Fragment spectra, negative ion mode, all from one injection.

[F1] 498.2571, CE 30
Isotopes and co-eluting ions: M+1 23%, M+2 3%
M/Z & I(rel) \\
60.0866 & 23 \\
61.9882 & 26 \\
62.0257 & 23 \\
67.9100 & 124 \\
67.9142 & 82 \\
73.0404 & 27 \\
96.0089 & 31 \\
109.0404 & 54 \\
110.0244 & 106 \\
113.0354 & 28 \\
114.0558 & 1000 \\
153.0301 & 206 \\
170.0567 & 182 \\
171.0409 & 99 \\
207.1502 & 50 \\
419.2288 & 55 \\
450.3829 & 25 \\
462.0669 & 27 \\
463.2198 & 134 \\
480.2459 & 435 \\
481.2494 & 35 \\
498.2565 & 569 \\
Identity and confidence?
Mass differences fit H2O to 480.2459, H2O + NH3 to 463.2198. No formula scored well. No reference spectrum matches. tR 395 s.

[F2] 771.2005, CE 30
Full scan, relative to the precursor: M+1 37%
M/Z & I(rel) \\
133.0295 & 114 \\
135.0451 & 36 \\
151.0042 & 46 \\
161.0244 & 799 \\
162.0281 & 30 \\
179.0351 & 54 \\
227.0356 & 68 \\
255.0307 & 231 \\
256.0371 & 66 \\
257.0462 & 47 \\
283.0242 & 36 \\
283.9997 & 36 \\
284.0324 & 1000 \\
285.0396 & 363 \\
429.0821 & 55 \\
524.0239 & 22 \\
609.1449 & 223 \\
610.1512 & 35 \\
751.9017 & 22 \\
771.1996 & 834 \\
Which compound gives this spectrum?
C33H39O21-; most likely C33H40O21 as [M-H]-. No structure assigned. Class: Flavonoids. Confidence 0.92. tR 406 s.
Assigned peaks: 771.1996 = precursor; 609.1449 = C27H29O16- (loss of C6H10O5); 429.0821 = C21H17O10-; 285.0396 = C15H9O6-; 284.0324 = C15H8O6-•; 257.0462 = C14H9O5-; 227.0356 = C13H7O4-; 179.0351 = C9H7O4-; 161.0244 = C9H5O3-; 133.0295 = C8H5O2-
Ranked candidates for C33H40O21 [M-H]-: Kaempferol 3-sophorotrioside, O=c1c(OC2OC(CO)C(O)C(O)C2OC2OC(CO)C(O)C(O)C2OC2OC(CO)C(O)C(O)C2O)c(-c2ccc(O)cc2)oc2cc(O)cc(O)c12, p=0.16; not listed, p=0.84

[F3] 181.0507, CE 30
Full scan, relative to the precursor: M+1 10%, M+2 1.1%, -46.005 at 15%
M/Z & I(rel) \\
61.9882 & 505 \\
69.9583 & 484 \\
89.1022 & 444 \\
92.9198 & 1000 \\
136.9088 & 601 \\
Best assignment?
Ion formula C9H9O4-; adduct and structure open. Much of the strong signal is not assigned to this ion. tR 407 s.

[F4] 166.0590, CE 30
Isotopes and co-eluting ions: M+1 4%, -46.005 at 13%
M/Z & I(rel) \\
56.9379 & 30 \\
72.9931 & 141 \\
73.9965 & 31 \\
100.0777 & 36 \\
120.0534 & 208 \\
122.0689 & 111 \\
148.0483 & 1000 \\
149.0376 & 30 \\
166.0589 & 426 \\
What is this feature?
Ion formula C9H9O3-; adduct and structure open. What was isolated is the M+1 isotope of that ion. tR 410 s.

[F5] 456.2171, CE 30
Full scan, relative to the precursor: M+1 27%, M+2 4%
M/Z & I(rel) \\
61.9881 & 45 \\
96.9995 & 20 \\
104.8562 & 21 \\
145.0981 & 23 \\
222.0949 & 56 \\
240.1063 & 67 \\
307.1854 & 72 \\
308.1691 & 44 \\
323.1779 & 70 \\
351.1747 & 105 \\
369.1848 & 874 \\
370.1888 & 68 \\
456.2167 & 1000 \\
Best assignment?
Ranked ion formulas (unconfirmed): C21H34N3O6S- (96% of fragment height). Top candidate: [M-H]- of C21H35N3O6S. Assuming C21H34N3O6S-: peaks explained: 369.1848 C18H29N2O4S-, 351.1747 C18H27N2O3S-, 308.1691 C17H26NO2S-, 307.1854 C17H27N2OS-, 240.1063 C12H18NO2S-, 222.0949 C12H16NOS-. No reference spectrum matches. tR 419 s.

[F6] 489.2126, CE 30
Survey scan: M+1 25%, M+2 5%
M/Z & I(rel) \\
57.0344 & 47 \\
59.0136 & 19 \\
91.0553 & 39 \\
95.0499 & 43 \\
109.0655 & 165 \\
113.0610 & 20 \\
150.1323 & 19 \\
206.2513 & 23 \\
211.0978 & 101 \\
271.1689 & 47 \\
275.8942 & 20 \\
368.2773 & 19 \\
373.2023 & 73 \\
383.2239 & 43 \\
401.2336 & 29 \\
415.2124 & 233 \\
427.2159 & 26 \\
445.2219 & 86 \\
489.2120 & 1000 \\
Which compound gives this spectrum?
Ion formula probably C26H33O9-. Confidence 0.55. tR 420 s.
Assigned peaks: 489.2120 = precursor; 445.2219 = C25H33O7- (loss of CO2); 415.2124 = C24H31O6- (loss of C2H2O3); 401.2336 = C24H33O5- (loss of C2O4); 373.2023 = C22H29O5- (loss of C4H4O4); 211.0978 = C11H15O4-; 113.0610 = C6H9O2-; 109.0655 = C7H9O-; 95.0499 = C6H7O-; 91.0553 = C7H7-; 59.0136 = C2H3O2-; 57.0344 = C3H5O-

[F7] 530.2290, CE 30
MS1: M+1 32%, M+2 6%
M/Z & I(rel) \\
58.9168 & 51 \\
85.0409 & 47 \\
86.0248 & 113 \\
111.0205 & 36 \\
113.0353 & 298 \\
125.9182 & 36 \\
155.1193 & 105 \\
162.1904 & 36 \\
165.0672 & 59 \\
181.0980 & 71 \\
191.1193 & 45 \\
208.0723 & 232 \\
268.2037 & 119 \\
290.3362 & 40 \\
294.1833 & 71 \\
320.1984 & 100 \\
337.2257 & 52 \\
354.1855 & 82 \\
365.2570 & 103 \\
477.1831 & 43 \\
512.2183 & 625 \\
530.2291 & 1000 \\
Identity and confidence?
Mass differences fit H2O to 512.2183. No formula scored well. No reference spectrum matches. tR 422 s.

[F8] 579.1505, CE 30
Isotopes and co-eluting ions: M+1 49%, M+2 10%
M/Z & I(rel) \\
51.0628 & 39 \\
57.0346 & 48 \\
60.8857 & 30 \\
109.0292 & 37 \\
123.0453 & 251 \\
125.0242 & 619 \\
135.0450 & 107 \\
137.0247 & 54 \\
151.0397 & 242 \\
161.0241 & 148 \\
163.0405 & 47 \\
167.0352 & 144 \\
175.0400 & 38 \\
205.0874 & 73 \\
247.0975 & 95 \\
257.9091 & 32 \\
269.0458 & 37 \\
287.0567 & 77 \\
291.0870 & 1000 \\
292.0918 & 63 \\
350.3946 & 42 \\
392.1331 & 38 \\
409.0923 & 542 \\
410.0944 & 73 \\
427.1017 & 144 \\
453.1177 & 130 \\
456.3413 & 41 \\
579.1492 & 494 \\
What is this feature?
C30H27O12-; most likely C30H28O12 as [M-H]-. No structure assigned. Confidence 0.79. tR 423 s.
Assigned peaks: 579.1492 = precursor; 453.1177 = C24H21O9- (loss of C6H6O3); 427.1017 = C22H19O9- (loss of C8H8O3); 409.0923 = C22H17O8- (loss of C8H10O4); 291.0870 = C15H15O6-; 287.0567 = C15H11O6-; 247.0975 = C14H15O4-; 205.0874 = C12H13O3-; 167.0352 = C8H7O4-; 163.0405 = C9H7O3-; 161.0241 = C9H5O3-; 151.0397 = C8H7O3-; 137.0247 = C7H5O3-; 135.0450 = C8H7O2-; 125.0242 = C6H5O3-; 123.0453 = C7H7O2-; 57.0346 = C3H5O-
Ranked candidates for C30H28O12 [M-H]-: Gambiriin A1, Oc1cc(O)c(CC(O)C(c2ccc(O)c(O)c2)c2c(O)cc(O)c3c2OC(c2ccc(O)c(O)c2)C(O)C3)c(O)c1, p=0.39; OC1=C(O)CC(C2Oc3c(c(O)cc4c3C3c5c(O)cc(O)cc5OC(C5C=CC(O)=C(O)C5)(O4)C3O)CC2O)C=C1, p=0.08; Gambiriin A3, Oc1cc(O)c(CC(O)C(c2ccc(O)c(O)c2)c2c(O)cc3c(c2O)CC(O)C(c2ccc(O)c(O)c2)O3)c(O)c1, p=0.04; not listed, p=0.49

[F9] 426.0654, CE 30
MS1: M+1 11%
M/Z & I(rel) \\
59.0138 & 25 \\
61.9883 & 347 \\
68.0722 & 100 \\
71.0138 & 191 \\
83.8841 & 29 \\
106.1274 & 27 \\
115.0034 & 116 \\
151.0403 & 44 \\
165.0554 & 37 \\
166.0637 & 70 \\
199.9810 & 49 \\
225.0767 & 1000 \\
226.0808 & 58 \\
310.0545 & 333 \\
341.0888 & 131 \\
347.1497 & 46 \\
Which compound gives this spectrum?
Ranked ion formulas (unconfirmed): C21H16NO7S- (73% of fragment height). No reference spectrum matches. tR 426 s.

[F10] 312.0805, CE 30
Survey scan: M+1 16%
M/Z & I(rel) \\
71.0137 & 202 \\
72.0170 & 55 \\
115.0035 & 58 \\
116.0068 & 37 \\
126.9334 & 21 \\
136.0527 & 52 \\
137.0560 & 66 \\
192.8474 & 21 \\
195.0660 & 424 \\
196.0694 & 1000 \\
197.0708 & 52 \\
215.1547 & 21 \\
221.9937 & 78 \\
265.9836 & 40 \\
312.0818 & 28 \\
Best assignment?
Ion formula C14H15O8-; adduct and structure open. What was isolated is the M+1 isotope of that ion. tR 426 s.

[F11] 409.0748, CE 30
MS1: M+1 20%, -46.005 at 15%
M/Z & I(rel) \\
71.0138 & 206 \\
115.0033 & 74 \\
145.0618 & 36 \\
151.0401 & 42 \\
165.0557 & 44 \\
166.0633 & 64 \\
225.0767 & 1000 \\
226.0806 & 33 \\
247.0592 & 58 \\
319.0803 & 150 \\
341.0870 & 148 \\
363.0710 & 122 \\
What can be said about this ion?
No formula scored well. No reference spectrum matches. tR 426 s.

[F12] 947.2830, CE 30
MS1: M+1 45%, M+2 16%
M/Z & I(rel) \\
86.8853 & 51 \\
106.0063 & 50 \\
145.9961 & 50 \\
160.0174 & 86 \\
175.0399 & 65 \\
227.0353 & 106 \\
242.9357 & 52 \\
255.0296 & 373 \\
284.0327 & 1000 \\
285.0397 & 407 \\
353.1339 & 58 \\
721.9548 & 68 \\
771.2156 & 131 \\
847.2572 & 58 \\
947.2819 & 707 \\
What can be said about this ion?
Ion formula probably C44H51O23-. Confidence 0.74. tR 428 s.
Assigned peaks: 947.2819 = precursor; 771.2156 = C37H39O18- (loss of C7H12O5); 353.1339 = C28H17-; 285.0397 = C15H9O6-; 284.0327 = C15H8O6-•; 227.0353 = C13H7O4-; 175.0399 = C10H7O3-

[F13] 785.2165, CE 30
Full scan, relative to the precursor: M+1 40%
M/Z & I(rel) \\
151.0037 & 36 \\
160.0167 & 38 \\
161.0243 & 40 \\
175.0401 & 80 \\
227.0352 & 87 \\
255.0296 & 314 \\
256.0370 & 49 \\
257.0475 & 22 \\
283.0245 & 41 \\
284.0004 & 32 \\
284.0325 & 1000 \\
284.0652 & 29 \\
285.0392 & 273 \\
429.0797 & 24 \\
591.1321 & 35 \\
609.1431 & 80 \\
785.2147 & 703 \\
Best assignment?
C34H41O21-; most likely C34H42O21 as [M-H]-. No structure assigned. Class: Flavonoids. Confidence 0.76. tR 435 s.
Assigned peaks: 785.2147 = precursor; 284.0325 = C15H8O6-•; 227.0352 = C13H7O4-; 175.0401 = C10H7O3-; 161.0243 = C9H5O3-

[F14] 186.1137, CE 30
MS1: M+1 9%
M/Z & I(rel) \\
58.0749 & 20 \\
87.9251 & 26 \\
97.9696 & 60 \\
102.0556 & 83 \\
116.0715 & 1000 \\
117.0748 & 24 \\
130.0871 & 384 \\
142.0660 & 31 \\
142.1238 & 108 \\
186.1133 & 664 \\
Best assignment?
C9H16NO3-; most likely C9H17NO3 as [M-H]-. No structure assigned. Class: Carboxylic acids and derivatives. This scan alone may not settle the call. Confidence 0.93. tR 436 s.
Assigned peaks: 186.1133 = precursor; 142.1238 = C8H16NO- (loss of CO2); 130.0871 = C6H12NO2- (loss of C3H4O); 116.0715 = C5H10NO2- (loss of C4H6O); 102.0556 = C4H8NO2- (loss of C5H8O)

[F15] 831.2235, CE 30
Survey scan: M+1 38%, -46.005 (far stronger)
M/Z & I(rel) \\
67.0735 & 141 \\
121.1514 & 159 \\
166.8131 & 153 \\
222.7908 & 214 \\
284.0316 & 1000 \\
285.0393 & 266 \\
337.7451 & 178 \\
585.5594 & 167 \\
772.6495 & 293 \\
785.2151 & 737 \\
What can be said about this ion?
Ion formula probably C35H43O23-. This ion alone may not settle the call. Confidence 0.61. tR 442 s.
Assigned peaks: 785.2151 = C34H41O21- (loss of CH2O2); 285.0393 = C15H9O6-; 284.0316 = C15H8O6-•

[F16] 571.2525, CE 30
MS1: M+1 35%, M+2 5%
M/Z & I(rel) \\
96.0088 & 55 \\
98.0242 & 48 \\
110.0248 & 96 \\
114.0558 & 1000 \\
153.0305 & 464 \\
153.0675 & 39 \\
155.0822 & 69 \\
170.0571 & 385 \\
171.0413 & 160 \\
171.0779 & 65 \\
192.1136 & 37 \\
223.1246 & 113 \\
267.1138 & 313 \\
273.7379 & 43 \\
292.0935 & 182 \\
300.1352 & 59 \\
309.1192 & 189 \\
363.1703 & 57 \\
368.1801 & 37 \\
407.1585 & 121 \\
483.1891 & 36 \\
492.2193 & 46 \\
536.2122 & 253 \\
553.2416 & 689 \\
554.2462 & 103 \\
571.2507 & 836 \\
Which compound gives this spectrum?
Mass differences fit H2O to 553.2416. No formula scored well. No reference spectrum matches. tR 450 s.

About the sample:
Instrument: Thermo Scientific Q Exactive Plus
